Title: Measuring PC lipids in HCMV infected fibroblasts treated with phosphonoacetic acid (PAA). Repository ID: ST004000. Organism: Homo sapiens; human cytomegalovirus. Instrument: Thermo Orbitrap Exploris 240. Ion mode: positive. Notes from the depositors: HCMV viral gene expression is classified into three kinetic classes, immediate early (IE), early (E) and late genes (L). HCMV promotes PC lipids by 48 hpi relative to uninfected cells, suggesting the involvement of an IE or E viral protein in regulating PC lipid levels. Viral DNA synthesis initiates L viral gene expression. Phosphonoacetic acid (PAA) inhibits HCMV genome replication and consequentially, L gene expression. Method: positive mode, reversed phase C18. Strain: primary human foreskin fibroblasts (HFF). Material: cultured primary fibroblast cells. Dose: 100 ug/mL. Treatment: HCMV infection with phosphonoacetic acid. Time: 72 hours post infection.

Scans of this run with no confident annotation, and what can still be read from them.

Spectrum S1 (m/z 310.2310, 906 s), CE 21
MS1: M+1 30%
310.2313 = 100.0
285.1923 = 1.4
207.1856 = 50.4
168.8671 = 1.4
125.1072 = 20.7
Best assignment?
Tentative composition C17H32N3S+. This scan alone may not settle the call.
Possible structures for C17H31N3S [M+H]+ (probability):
N,N'-dicyclohexylthiomorpholine-4-carboximidamide, C1CCC(N=C(NC2CCCCC2)N2CCSCC2)CC1: 0.12
none of these: 0.88
Peak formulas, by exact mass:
310.2313: precursor
207.1856: C13H23N2+
125.1072: C7H13N2+

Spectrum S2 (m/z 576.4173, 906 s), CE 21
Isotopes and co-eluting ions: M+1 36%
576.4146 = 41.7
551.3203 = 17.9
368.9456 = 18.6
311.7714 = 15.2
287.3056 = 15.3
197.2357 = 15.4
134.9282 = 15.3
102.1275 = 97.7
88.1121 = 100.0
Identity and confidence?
No formula scored well. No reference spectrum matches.

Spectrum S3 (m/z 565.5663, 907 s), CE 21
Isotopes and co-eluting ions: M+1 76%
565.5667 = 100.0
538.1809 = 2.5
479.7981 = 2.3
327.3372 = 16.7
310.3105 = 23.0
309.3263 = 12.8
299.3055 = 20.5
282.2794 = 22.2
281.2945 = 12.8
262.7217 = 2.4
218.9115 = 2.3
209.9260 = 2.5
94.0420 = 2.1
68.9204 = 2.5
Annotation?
[M+H]+ of C36H72N2O2; probably N-[2-(hexadecanoylamino)ethyl]octadecanamide, CCCCCCCCCCCCCCCCCC(=O)NCCNC(=O)CCCCCCCCCCCCCCC or a near isomer.
Possible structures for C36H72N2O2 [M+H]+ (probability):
N-[2-(hexadecanoylamino)ethyl]octadecanamide, CCCCCCCCCCCCCCCCCC(=O)NCCNC(=O)CCCCCCCCCCCCCCC: 0.72
none of these: 0.28
Peak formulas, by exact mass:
565.5667: precursor
327.3372: C20H43N2O+
310.3105: C20H40NO+
309.3263: C20H41N2+
299.3055: C18H39N2O+
282.2794: C18H36NO+
281.2945: C18H37N2+
